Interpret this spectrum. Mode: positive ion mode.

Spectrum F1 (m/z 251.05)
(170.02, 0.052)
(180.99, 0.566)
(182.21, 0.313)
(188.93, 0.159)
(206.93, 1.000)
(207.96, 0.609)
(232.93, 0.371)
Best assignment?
Likely inorganic or metal-containing ion. Estimated probability 0.65. Observed at 158 s.

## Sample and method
Sample origin: Fungi
Mass spectrometer: amaZon X
Preparation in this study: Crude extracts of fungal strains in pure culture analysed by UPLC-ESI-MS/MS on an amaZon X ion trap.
Sample metadata: setting: root endosphere isolate; material: crude extract of pure fungal culture; method: UPLC-ESI-MS/MS, amaZon X
Study: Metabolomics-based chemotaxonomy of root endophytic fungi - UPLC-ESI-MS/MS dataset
